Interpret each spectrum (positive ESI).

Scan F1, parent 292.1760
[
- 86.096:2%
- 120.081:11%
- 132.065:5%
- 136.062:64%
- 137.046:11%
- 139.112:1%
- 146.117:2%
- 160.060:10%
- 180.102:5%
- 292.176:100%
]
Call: Small ions: 137.046 C5H5N4O+, 136.062 C5H6N5+, 132.065 C5H10NO3+. Retention time: 142 s.

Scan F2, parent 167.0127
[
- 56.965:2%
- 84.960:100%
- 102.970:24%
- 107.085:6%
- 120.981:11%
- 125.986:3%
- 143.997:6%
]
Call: Reads as inorganic or metal-containing ion. Retention time: 143 s.

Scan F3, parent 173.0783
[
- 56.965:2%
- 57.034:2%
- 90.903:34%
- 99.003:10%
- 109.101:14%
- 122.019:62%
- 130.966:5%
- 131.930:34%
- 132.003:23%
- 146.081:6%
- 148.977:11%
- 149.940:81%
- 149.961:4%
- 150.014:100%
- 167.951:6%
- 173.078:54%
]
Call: Composition C6H14NaO4+; not identified further. Another ion of the same compound would help confirm this. Much of the strong signal is not assigned to this ion. Retention time: 143 s.

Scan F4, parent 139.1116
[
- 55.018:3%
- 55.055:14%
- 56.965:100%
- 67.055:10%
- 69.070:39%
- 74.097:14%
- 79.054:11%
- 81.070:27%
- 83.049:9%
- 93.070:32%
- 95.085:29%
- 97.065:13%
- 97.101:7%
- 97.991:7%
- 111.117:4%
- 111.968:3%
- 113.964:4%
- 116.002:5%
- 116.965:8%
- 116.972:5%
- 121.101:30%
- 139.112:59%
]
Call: Composition C9H15O+; not identified further. Retention time: 143 s.
Peak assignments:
  55.055 C4H7+
  67.055 C5H7+
  69.070 C5H9+
  79.054 C6H7+
  81.070 C6H9+
  83.049 C5H7O+
  93.070 C7H9+
  95.085 C7H11+
  97.065 C6H9O+
  97.101 C7H13+
  121.101 C9H13+
  139.112 C9H15O+ (precursor)
Ranked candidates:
  Trans,cis-2,6-Nonadienal, CCC=CCCC=CC=O as [M+H]+, p=0.07
  4-Hydroxynonenal, CCCCCC(O)C=CC=O as [M+H-H2O]+, p=0.05
  2-prop-2-enylcyclohexan-1-one, C=CCC1CCCCC1=O as [M+H]+, p=0.03
  not listed, p=0.85

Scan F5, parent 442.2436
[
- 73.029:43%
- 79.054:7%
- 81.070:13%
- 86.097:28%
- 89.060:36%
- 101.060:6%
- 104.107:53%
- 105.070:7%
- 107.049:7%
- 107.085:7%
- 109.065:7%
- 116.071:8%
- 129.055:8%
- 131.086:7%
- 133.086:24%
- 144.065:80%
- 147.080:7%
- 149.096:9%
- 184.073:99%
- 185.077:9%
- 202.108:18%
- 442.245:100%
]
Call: Formula candidates: C22H36NO8+, score 0.78. Under C22H36NO8+: assigned ions: 202.108 C9H16NO4+, 149.096 C10H13O+, 147.080 C10H11O+, 133.086 C6H13O3+, 131.086 C10H11+, 129.055 C6H9O3+, 109.065 C7H9O+, 107.085 C8H11+, 107.049 C7H7O+, 105.070 C8H9+, 101.060 C5H9O2+, 89.060 C4H9O2+, 81.070 C6H9+, 79.054 C6H7+, 73.029 C3H5O2+. Retention time: 144 s.

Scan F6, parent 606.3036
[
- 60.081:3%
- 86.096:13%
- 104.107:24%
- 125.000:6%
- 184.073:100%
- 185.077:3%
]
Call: Tentative composition C28H49NO11P+. Retention time: 144 s.
Peak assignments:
  86.096 C5H12N+
  104.107 C5H14NO+
  125.000 C2H6O4P+
  184.073 C5H15NO4P+

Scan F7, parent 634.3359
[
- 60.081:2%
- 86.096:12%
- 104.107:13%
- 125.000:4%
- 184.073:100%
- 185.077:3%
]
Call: Tentative composition C30H53NO11P+. Retention time: 145 s.
Peak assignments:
  86.096 C5H12N+
  104.107 C5H14NO+
  125.000 C2H6O4P+
  184.073 C5H15NO4P+

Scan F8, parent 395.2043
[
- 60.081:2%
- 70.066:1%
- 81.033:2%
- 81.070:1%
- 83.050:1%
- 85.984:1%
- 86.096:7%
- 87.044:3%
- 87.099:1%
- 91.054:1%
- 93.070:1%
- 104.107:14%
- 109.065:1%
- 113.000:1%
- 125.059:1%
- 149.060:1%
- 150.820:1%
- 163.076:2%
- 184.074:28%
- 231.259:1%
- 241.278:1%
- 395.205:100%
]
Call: Small ions: 109.065 C7H9O+, 104.107 C5H14NO+, 93.070 C7H9+, 87.044 C4H7O2+, 86.096 C5H12N+, 83.050 C5H7O+, 81.033 C5H5O+, 60.081 C3H10N+. Retention time: 145 s.

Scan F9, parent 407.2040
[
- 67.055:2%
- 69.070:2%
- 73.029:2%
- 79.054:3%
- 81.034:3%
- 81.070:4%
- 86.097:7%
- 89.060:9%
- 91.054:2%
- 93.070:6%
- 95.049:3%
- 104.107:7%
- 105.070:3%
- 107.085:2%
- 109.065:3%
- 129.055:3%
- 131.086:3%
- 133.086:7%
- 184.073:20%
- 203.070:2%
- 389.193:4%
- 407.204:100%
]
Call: Precursor loses H2O to 389.193. Small ions: 133.086 C6H13O3+, 131.086 C10H11+, 129.055 C6H9O3+, 109.065 C7H9O+, 107.085 C8H11+, 105.070 C8H9+, 104.107 C5H14NO+, 95.049 C6H7O+, 93.070 C7H9+, 91.054 C7H7+, 89.060 C4H9O2+, 86.097 C5H12N+, 81.070 C6H9+, 81.034 C5H5O+, 79.054 C6H7+, 73.029 C3H5O2+, 69.070 C5H9+, 67.055 C5H7+. Retention time: 146 s.

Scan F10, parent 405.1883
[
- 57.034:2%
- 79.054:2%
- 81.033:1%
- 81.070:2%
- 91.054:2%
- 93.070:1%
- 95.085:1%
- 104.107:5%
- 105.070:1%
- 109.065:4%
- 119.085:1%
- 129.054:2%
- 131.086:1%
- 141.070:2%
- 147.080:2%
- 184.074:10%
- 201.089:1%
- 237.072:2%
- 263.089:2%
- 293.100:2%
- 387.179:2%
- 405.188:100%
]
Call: Precursor loses H2O to 387.179. Small ions: 141.070 C11H9+, 131.086 C10H11+, 119.085 C9H11+, 109.065 C7H9O+, 105.070 C8H9+, 104.107 C5H14NO+, 95.085 C7H11+, 93.070 C7H9+, 91.054 C7H7+, 81.070 C6H9+, 81.033 C5H5O+, 79.054 C6H7+, 57.034 C3H5O+. Retention time: 147 s.

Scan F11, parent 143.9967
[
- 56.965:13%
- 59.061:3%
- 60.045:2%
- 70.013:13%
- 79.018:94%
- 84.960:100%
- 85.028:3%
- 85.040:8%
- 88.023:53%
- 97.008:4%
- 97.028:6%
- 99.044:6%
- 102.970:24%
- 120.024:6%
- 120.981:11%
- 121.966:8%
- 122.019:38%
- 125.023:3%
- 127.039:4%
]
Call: Small ions: 97.028 C5H5O2+, 79.018 C5H3O+. Retention time: 148 s.

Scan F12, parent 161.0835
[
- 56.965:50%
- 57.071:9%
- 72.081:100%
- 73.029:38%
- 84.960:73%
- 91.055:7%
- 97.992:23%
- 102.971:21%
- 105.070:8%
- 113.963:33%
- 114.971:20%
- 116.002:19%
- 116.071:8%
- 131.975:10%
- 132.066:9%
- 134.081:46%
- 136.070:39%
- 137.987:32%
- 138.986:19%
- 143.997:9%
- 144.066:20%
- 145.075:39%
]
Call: Small ions: 105.070 C8H9+, 91.055 C7H7+, 72.081 C4H10N+, 57.071 C4H9+. Retention time: 150 s.

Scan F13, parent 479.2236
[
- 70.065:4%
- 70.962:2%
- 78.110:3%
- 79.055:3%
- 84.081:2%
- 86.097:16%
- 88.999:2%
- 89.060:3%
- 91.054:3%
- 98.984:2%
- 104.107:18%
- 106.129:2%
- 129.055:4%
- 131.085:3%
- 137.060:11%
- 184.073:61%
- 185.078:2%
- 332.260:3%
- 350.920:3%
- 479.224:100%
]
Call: Small ions: 129.055 C6H9O3+, 104.107 C5H14NO+, 89.060 C4H9O2+, 86.097 C5H12N+, 79.055 C6H7+, 70.065 C4H8N+. Retention time: 150 s.

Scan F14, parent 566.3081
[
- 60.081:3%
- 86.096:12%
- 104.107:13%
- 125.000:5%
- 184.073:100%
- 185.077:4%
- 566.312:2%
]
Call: Small ions: 104.107 C5H14NO+, 86.096 C5H12N+. Retention time: 150 s.

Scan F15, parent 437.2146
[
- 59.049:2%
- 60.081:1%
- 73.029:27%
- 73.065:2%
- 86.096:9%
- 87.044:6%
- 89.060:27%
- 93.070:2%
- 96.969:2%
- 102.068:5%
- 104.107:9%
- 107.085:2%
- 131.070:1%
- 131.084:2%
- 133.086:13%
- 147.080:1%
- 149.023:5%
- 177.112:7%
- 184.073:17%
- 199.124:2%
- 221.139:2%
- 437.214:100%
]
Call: Small ions: 131.070 C6H11O3+, 104.107 C5H14NO+, 93.070 C7H9+, 89.060 C4H9O2+, 87.044 C4H7O2+, 86.096 C5H12N+, 73.065 C4H9O+, 73.029 C3H5O2+, 60.081 C3H10N+, 59.049 C3H7O+. Retention time: 151 s.

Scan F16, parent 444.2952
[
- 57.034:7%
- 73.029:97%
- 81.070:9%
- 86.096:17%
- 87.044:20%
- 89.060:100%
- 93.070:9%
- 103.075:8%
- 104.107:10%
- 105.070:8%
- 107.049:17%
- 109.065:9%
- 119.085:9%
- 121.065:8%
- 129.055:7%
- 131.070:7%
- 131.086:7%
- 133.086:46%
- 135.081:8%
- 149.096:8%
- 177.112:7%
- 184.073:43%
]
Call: Formula candidates: C23H42NO7+, score 0.82. Under C23H42NO7+: fragments: 177.112 C8H17O4+, 149.096 C10H13O+, 135.081 C9H11O+, 133.086 C6H13O3+, 131.086 C10H11+, 131.070 C6H11O3+, 129.055 C6H9O3+, 121.065 C8H9O+, 119.085 C9H11+, 109.065 C7H9O+, 107.049 C7H7O+, 105.070 C8H9+, 103.075 C5H11O2+, 93.070 C7H9+, 89.060 C4H9O2+, 87.044 C4H7O2+, 81.070 C6H9+, 73.029 C3H5O2+, 57.034 C3H5O+. Retention time: 151 s.

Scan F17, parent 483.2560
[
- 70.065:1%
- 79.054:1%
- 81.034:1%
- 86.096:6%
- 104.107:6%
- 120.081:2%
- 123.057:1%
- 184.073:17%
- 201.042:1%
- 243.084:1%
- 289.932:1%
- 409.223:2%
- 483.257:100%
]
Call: Small ions: 120.081 C8H10N+, 104.107 C5H14NO+, 86.096 C5H12N+, 81.034 C5H5O+, 79.054 C6H7+, 70.065 C4H8N+. Retention time: 152 s.

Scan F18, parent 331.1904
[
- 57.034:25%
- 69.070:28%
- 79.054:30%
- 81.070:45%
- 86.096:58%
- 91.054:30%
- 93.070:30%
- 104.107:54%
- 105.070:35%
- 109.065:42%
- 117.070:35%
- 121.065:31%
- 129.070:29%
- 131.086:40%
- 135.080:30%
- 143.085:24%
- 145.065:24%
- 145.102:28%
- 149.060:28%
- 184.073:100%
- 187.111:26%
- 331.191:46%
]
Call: Small ions: 145.102 C11H13+, 143.085 C11H11+, 135.080 C9H11O+, 131.086 C10H11+, 129.070 C10H9+, 121.065 C8H9O+, 117.070 C9H9+, 109.065 C7H9O+, 105.070 C8H9+, 104.107 C5H14NO+, 93.070 C7H9+, 91.054 C7H7+, 86.096 C5H12N+, 81.070 C6H9+, 79.054 C6H7+, 69.070 C5H9+, 57.034 C3H5O+. Retention time: 153 s.

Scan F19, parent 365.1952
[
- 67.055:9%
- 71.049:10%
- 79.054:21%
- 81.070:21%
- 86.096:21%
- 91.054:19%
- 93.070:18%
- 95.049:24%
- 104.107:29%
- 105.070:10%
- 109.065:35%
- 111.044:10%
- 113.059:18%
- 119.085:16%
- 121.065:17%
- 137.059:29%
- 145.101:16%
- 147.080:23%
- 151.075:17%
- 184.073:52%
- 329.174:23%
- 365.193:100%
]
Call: Precursor loses 2 H2O to 329.174. Small ions: 145.101 C11H13+, 121.065 C8H9O+, 119.085 C9H11+, 111.044 C6H7O2+, 109.065 C7H9O+, 105.070 C8H9+, 104.107 C5H14NO+, 95.049 C6H7O+, 93.070 C7H9+, 91.054 C7H7+, 86.096 C5H12N+, 81.070 C6H9+, 79.054 C6H7+, 71.049 C4H7O+, 67.055 C5H7+. Retention time: 153 s.

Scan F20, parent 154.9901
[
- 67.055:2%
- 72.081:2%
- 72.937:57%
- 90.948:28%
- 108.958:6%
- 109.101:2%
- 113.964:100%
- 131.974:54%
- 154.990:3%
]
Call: Reads as inorganic or metal-containing ion. Retention time: 154 s.

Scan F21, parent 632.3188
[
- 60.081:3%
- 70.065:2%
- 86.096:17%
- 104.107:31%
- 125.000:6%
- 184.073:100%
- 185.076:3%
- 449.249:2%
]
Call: Small ions: 104.107 C5H14NO+, 86.096 C5H12N+. Formula candidates: C35H47NNaO8+, score 0.44. Retention time: 154 s.

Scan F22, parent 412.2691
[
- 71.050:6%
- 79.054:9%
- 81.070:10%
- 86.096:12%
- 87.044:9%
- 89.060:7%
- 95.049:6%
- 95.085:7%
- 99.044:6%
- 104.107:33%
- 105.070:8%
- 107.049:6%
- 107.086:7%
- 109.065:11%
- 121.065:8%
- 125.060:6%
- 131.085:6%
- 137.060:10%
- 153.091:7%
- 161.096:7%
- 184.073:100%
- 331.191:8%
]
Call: Small ions: 137.060 C8H9O2+, 131.085 C10H11+, 125.060 C7H9O2+, 121.065 C8H9O+, 109.065 C7H9O+, 107.086 C8H11+, 107.049 C7H7O+, 105.070 C8H9+, 104.107 C5H14NO+, 99.044 C5H7O2+, 95.085 C7H11+, 95.049 C6H7O+, 89.060 C4H9O2+, 87.044 C4H7O2+, 86.096 C5H12N+, 81.070 C6H9+, 79.054 C6H7+, 71.050 C4H7O+. Retention time: 154 s.

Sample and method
Source given for the study: environmental samples
Acquired on: Q Exactive
Preparation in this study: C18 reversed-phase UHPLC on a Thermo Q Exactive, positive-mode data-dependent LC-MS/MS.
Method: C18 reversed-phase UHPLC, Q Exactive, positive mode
Study: EMP 500 Metabolomics
Keywords: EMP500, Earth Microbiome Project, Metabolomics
